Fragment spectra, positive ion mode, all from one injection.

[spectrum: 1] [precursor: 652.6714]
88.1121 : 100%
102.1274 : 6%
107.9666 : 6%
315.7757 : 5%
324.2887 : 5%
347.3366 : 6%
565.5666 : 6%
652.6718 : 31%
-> Candidate ion formulas, none certain: C41H86N3O2+ (71% of fragment height). Eluted at 1228 s. Energy setting: 21.

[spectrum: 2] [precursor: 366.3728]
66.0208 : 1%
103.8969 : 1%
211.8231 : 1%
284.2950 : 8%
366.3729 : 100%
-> Ion formula probably C24H48NO+. Estimated probability 0.79. Eluted at 1228 s. Energy setting: 21.
Possible structures for C24H47NO [M+H]+ (probability): N-cyclohexyloctadecanamide, CCCCCCCCCCCCCCCCCC(=O)NC1CCCCC1 12%; other 88%
Fragment ions: 284.2950: C18H38NO+; 366.3729: precursor

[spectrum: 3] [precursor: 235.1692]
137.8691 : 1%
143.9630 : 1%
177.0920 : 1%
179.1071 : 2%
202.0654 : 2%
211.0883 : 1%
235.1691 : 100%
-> C15H23O2+; most likely C15H22O2 as [M+H]+. No structure assigned. Eluted at 1228 s. Energy setting: 21.

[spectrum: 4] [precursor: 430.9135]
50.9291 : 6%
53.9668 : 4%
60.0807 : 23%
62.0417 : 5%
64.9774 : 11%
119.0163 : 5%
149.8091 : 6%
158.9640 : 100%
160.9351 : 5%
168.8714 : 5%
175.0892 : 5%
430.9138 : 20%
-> Likely inorganic or metal-containing ion. A better scan would help confirm this. Estimated probability 0.78. The spectrum may be mixed. Eluted at 1228 s. Energy setting: 21.

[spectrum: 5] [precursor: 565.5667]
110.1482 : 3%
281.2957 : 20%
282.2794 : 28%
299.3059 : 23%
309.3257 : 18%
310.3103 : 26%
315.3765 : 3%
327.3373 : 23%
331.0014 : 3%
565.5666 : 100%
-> [M+H]+ of C36H72N2O2; probably N-[2-(hexadecanoylamino)ethyl]octadecanamide, CCCCCCCCCCCCCCCCCC(=O)NCCNC(=O)CCCCCCCCCCCCCCC or a near isomer. Estimated probability 0.72. Eluted at 1229 s. Energy setting: 21.
Possible structures for C36H72N2O2 [M+H]+ (probability): N-[2-(hexadecanoylamino)ethyl]octadecanamide, CCCCCCCCCCCCCCCCCC(=O)NCCNC(=O)CCCCCCCCCCCCCCC 72%; other 28%
Fragment ions: 281.2957: C18H37N2+; 282.2794: C18H36NO+; 299.3059: C18H39N2O+; 309.3257: C20H41N2+; 310.3103: C20H40NO+; 327.3373: C20H43N2O+; 565.5666: precursor

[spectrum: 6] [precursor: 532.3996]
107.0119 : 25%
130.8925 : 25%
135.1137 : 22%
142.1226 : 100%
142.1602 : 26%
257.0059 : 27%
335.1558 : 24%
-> Ion formula probably C32H54NO5+. A better scan would help confirm this. Estimated probability 0.72. The spectrum may be mixed. Eluted at 1230 s. Energy setting: 21.
Fragment ions: 142.1226: C8H16NO+

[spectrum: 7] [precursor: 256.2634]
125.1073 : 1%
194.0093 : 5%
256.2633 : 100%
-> Ion formula C16H34NO+; adduct and structure open. May be an in-source fragment. The spectrum may be mixed. Eluted at 1230 s. Energy setting: 21.

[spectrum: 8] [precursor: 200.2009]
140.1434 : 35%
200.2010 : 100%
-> C12H26NO+; most likely C12H25NO as [M+H]+. No structure assigned. Estimated probability 0.71. Eluted at 1230 s. Energy setting: 21.
Fragment ions: 140.1434: C9H18N+; 200.2010: precursor

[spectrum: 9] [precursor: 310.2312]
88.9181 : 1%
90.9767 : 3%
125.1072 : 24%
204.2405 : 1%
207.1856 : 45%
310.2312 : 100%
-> Ion formula probably C17H32N3S+. Estimated probability 0.56. Eluted at 1230 s. Energy setting: 21.
Possible structures for C17H31N3S [M+H]+ (probability): N,N'-dicyclohexylthiomorpholine-4-carboximidamide, C1CCC(N=C(NC2CCCCC2)N2CCSCC2)CC1 46%; other 54%
Fragment ions: 125.1072: C7H13N2+; 207.1856: C13H23N2+; 310.2312: precursor

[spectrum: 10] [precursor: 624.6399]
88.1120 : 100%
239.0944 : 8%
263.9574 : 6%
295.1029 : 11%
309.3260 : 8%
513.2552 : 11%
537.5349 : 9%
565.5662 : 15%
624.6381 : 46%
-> Losses from the precursor: C3H9N to 565.5662. Candidate ion formulas, none certain: C39H82N3O2+ (71% of fragment height). Eluted at 1230 s. Energy setting: 21.

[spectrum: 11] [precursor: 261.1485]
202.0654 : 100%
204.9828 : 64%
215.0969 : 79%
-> Ion formula probably C16H21O3+. A better scan would help confirm this. Eluted at 1230 s. Energy setting: 21.

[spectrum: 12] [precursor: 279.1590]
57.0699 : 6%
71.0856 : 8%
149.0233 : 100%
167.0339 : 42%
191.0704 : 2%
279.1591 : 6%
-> Tentatively MEHP, CCCCC(CC)COC(=O)c1ccccc1C(=O)O (C16H22O4, [M+H]+). Likely class: Benzene and substituted derivatives. Estimated probability 0.67. Eluted at 1231 s. Energy setting: 21.
Possible structures for C16H22O4 [M+H]+ (probability): MEHP, CCCCC(CC)COC(=O)c1ccccc1C(=O)O 67%; Octyl hydrogen phthalate, CCCCCCCCOC(=O)c1ccccc1C(=O)O 4%; other 29%
Fragment ions: 57.0699: C4H9+; 71.0856: C5H11+; 149.0233: C8H5O3+; 167.0339: C8H7O4+; 279.1591: precursor

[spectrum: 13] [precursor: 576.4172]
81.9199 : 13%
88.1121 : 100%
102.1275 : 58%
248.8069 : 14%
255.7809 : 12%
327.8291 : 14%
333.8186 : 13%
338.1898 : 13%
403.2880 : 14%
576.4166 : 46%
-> Not annotated. Eluted at 1231 s. Energy setting: 21.

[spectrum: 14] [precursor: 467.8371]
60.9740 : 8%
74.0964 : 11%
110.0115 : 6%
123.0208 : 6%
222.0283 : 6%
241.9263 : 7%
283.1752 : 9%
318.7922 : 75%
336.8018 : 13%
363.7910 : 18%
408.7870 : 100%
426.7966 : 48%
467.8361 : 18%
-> Likely inorganic or metal-containing ion. Estimated probability 0.80. The spectrum may be mixed. Eluted at 1231 s. Energy setting: 21.

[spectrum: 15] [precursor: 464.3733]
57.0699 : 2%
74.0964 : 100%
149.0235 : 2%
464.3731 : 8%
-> Ion formula probably C28H50NO4+. Estimated probability 0.78. Eluted at 1232 s. Energy setting: 21.
Fragment ions: 74.0964: C4H12N+; 464.3731: precursor

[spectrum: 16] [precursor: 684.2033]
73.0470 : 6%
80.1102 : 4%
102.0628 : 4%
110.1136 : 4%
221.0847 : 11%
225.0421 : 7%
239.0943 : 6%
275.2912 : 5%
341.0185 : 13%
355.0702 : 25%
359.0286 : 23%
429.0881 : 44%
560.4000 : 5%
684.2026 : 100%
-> Likely siloxane background ion. Estimated probability 0.95. Eluted at 1232 s. Energy setting: 21.

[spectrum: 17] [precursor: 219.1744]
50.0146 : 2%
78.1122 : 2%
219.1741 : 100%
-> Ion formula probably C15H23O+. A better scan would help confirm this. Estimated probability 0.70. Eluted at 1232 s. Energy setting: 21.
Fragment ions: 50.0146: C4H2+•; 219.1741: precursor

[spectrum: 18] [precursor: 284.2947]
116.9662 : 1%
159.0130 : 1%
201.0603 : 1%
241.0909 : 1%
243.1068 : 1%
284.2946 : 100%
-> Ion formula C18H38NO+; adduct and structure open. May be an in-source fragment. Eluted at 1234 s. Energy setting: 21.

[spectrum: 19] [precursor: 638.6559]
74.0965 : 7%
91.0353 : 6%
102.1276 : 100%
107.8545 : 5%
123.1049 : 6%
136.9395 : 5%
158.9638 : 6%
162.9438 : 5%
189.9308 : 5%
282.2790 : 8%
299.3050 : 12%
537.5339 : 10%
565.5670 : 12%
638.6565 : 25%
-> Candidate ion formulas, none certain: C40H84N3O2+ (61% of fragment height). If C40H84N3O2+: fragments: 565.5670 C36H73N2O2+, 537.5339 C34H69N2O2+, 299.3050 C18H39N2O+, 282.2790 C18H36NO+, 102.1276 C6H16N+, 74.0965 C4H12N+. Eluted at 1234 s. Energy setting: 21.

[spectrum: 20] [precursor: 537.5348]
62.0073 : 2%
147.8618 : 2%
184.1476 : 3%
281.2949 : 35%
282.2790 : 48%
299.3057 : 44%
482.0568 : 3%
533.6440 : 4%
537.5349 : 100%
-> [M+H]+ of C34H68N2O2; probably N-[2-(hexadecanoylamino)ethyl]hexadecanamide, CCCCCCCCCCCCCCCC(=O)NCCNC(=O)CCCCCCCCCCCCCCC or a near isomer. Estimated probability 0.71. Eluted at 1234 s. Energy setting: 21.
Possible structures for C34H68N2O2 [M+H]+ (probability): N-[2-(hexadecanoylamino)ethyl]hexadecanamide, CCCCCCCCCCCCCCCC(=O)NCCNC(=O)CCCCCCCCCCCCCCC 71%; 2-hexyl-N-[2-(2-hexyldecanoylamino)ethyl]decanamide, CCCCCCCCC(CCCCCC)C(=O)NCCNC(=O)C(CCCCCC)CCCCCCCC 4%; other 25%
Fragment ions: 281.2949: C18H37N2+; 282.2790: C18H36NO+; 299.3057: C18H39N2O+; 537.5349: precursor

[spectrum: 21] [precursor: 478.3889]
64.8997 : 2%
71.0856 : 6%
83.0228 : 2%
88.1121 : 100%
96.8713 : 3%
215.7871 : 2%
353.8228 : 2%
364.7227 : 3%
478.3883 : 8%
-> Ion formula probably C29H52NO4+. Estimated probability 0.87. Eluted at 1235 s. Energy setting: 21.
Fragment ions: 71.0856: C5H11+; 88.1121: C5H14N+; 478.3883: precursor

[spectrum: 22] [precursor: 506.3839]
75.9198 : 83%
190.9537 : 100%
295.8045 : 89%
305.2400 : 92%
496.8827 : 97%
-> Ion formula probably C30H52NO5+. A better scan would help confirm this. Some main peaks are unassigned, so the spectrum may be mixed. Eluted at 1235 s. Energy setting: 21.

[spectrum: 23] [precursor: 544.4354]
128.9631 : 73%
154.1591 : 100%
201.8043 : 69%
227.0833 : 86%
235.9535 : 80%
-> Ion formula probably C34H58NO4+. Eluted at 1236 s. Energy setting: 21.

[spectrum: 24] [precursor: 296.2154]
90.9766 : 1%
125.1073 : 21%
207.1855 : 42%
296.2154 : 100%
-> Candidate ion formulas, none certain: C16H30N3S+ (92% of fragment height). If C16H30N3S+: fragments: 207.1855 C13H23N2+, 125.1073 C7H13N2+. Eluted at 1237 s. Energy setting: 21.

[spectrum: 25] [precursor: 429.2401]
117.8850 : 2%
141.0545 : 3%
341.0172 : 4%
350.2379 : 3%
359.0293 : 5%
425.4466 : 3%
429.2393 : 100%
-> Likely siloxane background ion. A better scan would help confirm this. Estimated probability 0.93. Eluted at 1237 s. Energy setting: 21.

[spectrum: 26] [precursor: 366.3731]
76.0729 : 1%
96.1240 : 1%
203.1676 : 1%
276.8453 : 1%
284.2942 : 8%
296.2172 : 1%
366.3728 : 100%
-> Ion formula probably C24H48NO+. Estimated probability 0.63. Eluted at 1237 s. Energy setting: 21.
Possible structures for C24H47NO [M+H]+ (probability): N-cyclohexyloctadecanamide, CCCCCCCCCCCCCCCCCC(=O)NC1CCCCC1 14%; other 86%
Fragment ions: 284.2942: C18H38NO+; 366.3728: precursor

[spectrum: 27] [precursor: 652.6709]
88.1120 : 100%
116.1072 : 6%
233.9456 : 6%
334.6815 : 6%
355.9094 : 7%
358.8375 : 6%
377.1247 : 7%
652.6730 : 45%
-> Not annotated. Eluted at 1237 s. Energy setting: 21.

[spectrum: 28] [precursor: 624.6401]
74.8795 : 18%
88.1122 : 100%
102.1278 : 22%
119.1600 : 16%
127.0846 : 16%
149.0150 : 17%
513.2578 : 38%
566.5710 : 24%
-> No confident match or formula. Eluted at 1237 s. Energy setting: 21.

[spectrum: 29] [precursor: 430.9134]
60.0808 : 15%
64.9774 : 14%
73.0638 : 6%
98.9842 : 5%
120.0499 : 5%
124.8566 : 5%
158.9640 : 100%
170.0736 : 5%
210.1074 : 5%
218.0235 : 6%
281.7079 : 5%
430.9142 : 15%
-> Likely inorganic or metal-containing ion. A better scan would help confirm this. Estimated probability 0.78. The spectrum may be mixed. Eluted at 1238 s. Energy setting: 21.

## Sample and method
Sample origin: Homo sapiens; human cytomegalovirus
Mass spectrometer: Thermo Orbitrap Exploris 240
Material: cultured primary fibroblast cells
Treatment: HCMV infection with phosphonoacetic acid
Method: positive mode, reversed phase C18
Dose: 100 ug/mL
Time: 72 hours post infection
Strain: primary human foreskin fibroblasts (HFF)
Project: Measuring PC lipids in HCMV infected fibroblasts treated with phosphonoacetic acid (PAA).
